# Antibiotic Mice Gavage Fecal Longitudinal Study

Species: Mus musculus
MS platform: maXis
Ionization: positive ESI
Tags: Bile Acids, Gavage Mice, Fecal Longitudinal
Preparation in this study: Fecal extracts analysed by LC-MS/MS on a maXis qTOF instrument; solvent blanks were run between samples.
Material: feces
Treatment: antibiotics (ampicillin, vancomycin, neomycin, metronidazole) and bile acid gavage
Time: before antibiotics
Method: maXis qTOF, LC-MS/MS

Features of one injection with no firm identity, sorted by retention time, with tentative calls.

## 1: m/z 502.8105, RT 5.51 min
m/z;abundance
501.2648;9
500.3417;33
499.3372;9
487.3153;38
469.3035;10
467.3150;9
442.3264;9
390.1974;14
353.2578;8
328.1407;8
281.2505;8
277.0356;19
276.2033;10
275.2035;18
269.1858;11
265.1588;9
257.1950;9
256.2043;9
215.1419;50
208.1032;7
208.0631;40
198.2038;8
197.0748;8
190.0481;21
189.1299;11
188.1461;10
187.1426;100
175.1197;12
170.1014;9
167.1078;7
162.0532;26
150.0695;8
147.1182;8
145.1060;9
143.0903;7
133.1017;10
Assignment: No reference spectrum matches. No confident formula. By mass alone: 133.1017 C10H13+.

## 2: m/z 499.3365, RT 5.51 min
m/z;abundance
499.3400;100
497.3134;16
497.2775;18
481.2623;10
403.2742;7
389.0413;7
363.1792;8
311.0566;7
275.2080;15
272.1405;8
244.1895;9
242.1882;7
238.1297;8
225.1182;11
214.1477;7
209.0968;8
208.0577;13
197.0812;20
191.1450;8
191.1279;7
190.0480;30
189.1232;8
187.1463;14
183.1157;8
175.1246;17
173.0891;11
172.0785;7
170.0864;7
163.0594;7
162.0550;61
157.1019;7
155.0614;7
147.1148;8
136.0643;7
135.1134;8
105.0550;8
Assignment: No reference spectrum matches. No confident formula. By mass alone: 157.1019 C12H13+, 105.0550 C4H9O3+.

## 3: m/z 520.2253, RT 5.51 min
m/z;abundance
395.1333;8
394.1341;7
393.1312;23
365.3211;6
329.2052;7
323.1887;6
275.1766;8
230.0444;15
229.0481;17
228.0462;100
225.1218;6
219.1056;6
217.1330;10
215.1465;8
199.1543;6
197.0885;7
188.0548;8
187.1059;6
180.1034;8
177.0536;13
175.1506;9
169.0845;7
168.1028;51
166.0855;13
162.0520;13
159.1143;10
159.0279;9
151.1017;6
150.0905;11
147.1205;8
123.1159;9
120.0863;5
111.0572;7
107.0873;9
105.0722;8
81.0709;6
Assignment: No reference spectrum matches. No confident formula. By mass alone: 123.1159 C9H15+.

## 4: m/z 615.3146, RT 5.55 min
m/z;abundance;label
615.3159;17;precursor
491.2401;2;
490.2315;6;
367.1614;3;
366.1552;2;
333.1511;2;
326.1516;8;
325.1509;38;
315.1619;6;
314.1546;22;
313.1521;100;
313.0971;2;
282.1629;3;
281.1626;5;
281.1270;4;
203.0876;6;
202.0820;57;C7H12N3O4+
190.0812;4;C6H12N3O4+
190.0486;3;
180.0999;6;C8H15NNaO2+
162.0532;4;
158.1000;2;
147.0640;4;
146.0586;7;
Assignment: [M+Na]+ of C33H44N4O6, probably Urobilinogen, CCC1=C(C)C(Cc2[nH]c(Cc3[nH]c(CC4NC(=O)C(C)=C4CC)c(C)c3CCC(=O)O)c(CCC(=O)O)c2C)NC1=O. Likely class: Tetrapyrroles and derivatives.
Chance of each structure for C33H44N4O6 [M+Na]+: Urobilinogen, CCC1=C(C)C(Cc2[nH]c(Cc3[nH]c(CC4NC(=O)C(C)=C4CC)c(C)c3CCC(=O)O)c(CCC(=O)O)c2C)NC1=O 0.71; CCC1=C(C)C(Cc2[nH]c(Cc3[nH]c(CC4NC(=O)C(CC)=C4C)c(C)c3CCC(=O)O)c(CCC(=O)O)c2C)NC1=O 0.08; something else 0.21

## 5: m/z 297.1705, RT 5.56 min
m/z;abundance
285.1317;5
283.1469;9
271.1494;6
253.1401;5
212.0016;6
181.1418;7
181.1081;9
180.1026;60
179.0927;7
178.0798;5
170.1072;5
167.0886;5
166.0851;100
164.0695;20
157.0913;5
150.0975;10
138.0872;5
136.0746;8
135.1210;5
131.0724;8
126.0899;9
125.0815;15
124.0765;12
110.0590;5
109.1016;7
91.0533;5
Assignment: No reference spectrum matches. No confident formula. By mass alone: 125.0815 C5H9N4+, 124.0765 C7H10NO+, 109.1016 C8H13+, 91.0533 C7H7+.

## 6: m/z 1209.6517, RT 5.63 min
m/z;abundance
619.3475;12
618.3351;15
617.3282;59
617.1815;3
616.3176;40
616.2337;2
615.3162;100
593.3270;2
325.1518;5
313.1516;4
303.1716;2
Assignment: Ion formula probably C66H88N8NaO12+. The selected precursor is its M+2 isotope peak.

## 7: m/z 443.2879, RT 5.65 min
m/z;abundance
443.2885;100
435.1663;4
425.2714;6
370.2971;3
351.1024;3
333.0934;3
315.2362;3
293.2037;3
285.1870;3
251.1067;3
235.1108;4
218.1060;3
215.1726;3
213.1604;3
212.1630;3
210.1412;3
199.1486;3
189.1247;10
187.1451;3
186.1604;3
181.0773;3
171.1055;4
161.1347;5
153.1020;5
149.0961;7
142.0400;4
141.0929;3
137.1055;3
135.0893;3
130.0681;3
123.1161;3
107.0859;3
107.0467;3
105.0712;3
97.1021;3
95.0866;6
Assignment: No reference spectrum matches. No confident formula. By mass alone: 149.0961 C10H13O+, 123.1161 C9H15+, 107.0859 C8H11+.

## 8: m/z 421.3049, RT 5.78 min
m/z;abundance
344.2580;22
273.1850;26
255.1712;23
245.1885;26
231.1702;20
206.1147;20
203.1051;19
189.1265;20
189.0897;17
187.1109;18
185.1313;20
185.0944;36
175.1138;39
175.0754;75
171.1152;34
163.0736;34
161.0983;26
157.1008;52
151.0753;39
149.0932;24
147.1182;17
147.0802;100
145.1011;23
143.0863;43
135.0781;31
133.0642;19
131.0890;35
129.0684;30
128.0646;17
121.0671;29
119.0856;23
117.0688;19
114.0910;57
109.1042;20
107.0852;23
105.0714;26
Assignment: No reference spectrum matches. No confident formula. By mass alone: 157.1008 C12H13+, 145.1011 C11H13+, 119.0856 C9H11+, 107.0852 C8H11+.

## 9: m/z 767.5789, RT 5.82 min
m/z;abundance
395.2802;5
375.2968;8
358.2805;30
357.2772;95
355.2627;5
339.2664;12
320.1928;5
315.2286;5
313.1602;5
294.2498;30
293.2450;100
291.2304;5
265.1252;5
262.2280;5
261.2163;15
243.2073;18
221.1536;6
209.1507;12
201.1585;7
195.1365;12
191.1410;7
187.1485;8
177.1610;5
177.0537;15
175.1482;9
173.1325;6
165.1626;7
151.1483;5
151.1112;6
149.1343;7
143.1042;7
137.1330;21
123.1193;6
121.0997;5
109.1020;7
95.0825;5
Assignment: Ion formula probably C48H79O7+. A better scan would help confirm this.

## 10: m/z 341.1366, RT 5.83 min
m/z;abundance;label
281.1769;3;
269.2126;5;
253.3143;4;
227.1767;4;
211.1537;7;
185.1349;9;
185.0612;3;
184.0614;6;
184.0305;5;
183.0302;28;
171.1200;5;
166.0191;11;
165.0182;100;C8H5O4+
161.1327;4;
159.0843;5;
157.1010;5;C12H13+
156.0880;4;
151.0427;5;
147.1149;4;
145.0986;4;
143.0822;6;
142.0790;4;
141.0647;5;
141.0173;4;C6H5O4+
137.0177;4;
135.1183;4;
133.1011;6;C10H13+
123.0064;3;
119.0881;9;
109.1013;7;C8H13+
105.0759;6;
97.1035;4;
97.0664;4;
95.0870;5;
95.0481;5;C6H7O+
93.0724;12;
Assignment: [M+H]+ of C20H20O5; probably 8-Prenylnaringenin, CC(C)=CCc1c(O)cc(O)c2c1OC(c1ccc(O)cc1)CC2=O or a near isomer. Likely class: Flavonoids.
Chance of each structure for C20H20O5 [M+H]+: 8-Prenylnaringenin, CC(C)=CCc1c(O)cc(O)c2c1OC(c1ccc(O)cc1)CC2=O 0.26; CC(C)=CCc1c(O)cc2c(c1O)C(=O)CC(c1cccc(O)c1)O2 0.15; CC(C)=CCc1c(O)cc2c(c1O)C(=O)CC(c1ccccc1O)O2 0.08; CC(C)=CCc1c(O)c(O)cc2c1OC(c1ccc(O)cc1)CC2=O 0.05; 6-Prenylnaringenin, CC(C)=CCc1c(O)cc2c(c1O)C(=O)CC(c1ccc(O)cc1)O2 0.05; something else 0.41

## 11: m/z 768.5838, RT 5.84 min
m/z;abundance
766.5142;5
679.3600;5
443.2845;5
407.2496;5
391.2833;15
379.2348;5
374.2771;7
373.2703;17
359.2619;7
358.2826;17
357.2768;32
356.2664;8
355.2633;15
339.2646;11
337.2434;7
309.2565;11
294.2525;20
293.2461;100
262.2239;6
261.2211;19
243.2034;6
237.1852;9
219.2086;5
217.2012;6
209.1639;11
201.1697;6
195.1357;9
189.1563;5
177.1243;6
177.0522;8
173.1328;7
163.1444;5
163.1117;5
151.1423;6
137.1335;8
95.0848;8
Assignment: Ion formula probably C48H79O7+. The selected precursor is its M+1 isotope peak.

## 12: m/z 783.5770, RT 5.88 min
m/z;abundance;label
413.2667;3;
393.2740;3;
392.2892;11;
391.2861;40;C24H39O4+
390.1865;3;
376.2960;4;
375.2848;10;
374.2735;23;
373.2723;100;C24H37O3+
358.2812;12;
357.2774;68;C24H37O2+
356.2669;18;
355.2657;63;
355.2122;3;
340.2772;3;
339.2657;7;C24H35O+
337.2523;11;C24H33O+
333.2385;5;
327.2740;3;
319.2334;3;
315.2340;14;
310.2599;8;
309.2581;36;C23H33+
294.2551;6;
293.2462;29;C19H33O2+
248.1741;3;
245.1509;4;
243.2130;4;
235.1597;4;
215.1768;3;
207.1326;3;
201.1637;3;
195.1421;4;
193.0862;3;
159.1171;3;
109.1002;4;
Assignment: Ion formula probably C48H79O8+.
Chance of each structure for C48H78O8 [M+H]+: CC(CCC(=O)OC1CCC2(C)C(C1)CC(O)C1C2CC(O)C2(C)C(C(C)CCC(=O)O)CCC12)C1CCC2C3CCC4CC(O)CCC4(C)C3CC(O)C12C 0.29; CC(CCC(=O)O)C1CCC2C3C(O)CC4CC(OC(=O)CCC(C)C5CCC6C7C(O)CC8CC(O)CCC8(C)C7CC(O)C56C)CCC4(C)C3CCC12C 0.14; CC(CCC(=O)OC1CCC2(C)C(C1)CC(O)C1C2CC(O)C2(C)C(C(C)CCC(=O)O)CCC12)C1CCC2C3C(O)CC4CC(O)CCC4(C)C3CCC12C 0.04; something else 0.53

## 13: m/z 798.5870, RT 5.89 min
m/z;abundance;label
777.4088;8;
528.3145;8;
511.3163;6;
455.1797;6;
413.2592;12;
410.2580;9;
409.2573;7;C23H37O6+
409.2036;7;
408.2491;10;C23H36O6+•
408.1824;5;C24H26NO5+
407.2385;41;C30H31O+
394.2743;5;C26H36NO2+
393.2930;7;
392.2863;39;
391.2812;100;C24H39O4+
390.2162;5;
375.1578;6;C24H23O4+
374.2816;20;
373.2719;75;C24H37O3+
357.2831;15;
356.2656;10;
355.2597;36;
337.2551;7;
335.2154;5;
327.2776;7;
309.2584;16;C23H33+
301.1570;5;C22H21O+
289.1375;5;
285.2432;11;C17H33O3+
261.1634;6;C20H21+
235.1434;6;
231.0992;6;
229.1526;7;
187.1441;9;
180.0985;9;
163.0551;5;
Assignment: Ion formula probably C48H80NO8+. This ion alone may not settle the call.

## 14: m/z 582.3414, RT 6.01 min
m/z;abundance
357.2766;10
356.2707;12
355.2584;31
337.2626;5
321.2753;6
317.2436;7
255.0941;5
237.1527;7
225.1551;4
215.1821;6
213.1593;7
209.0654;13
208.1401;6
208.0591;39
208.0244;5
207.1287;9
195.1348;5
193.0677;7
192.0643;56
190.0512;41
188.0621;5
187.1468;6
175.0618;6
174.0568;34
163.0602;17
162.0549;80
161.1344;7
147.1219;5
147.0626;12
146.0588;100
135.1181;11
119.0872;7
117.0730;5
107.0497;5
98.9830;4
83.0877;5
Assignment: The ion is C34H48NO7+. A better scan would help confirm this.

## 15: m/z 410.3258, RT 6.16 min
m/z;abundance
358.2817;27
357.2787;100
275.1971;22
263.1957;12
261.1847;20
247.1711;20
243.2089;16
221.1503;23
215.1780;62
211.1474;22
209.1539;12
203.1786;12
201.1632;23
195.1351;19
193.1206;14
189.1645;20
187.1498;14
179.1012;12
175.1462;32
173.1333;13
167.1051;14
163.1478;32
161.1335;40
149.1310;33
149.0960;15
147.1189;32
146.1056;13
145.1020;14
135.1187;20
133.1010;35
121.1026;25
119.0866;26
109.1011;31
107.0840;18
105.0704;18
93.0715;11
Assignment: The ion is C24H44NO4+. A better scan would help confirm this.

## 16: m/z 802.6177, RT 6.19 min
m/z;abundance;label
608.4185;3;
433.2947;2;
415.2817;21;C26H39O4+
411.3286;3;
410.3249;13;C24H44NO4+
376.2912;4;
375.2897;14;C24H39O3+
359.2868;3;
358.2818;24;
357.2784;100;C24H37O2+
339.2677;6;C24H35O+
Assignment: Ion formula probably C48H84NO8+. This ion alone may not settle the call.
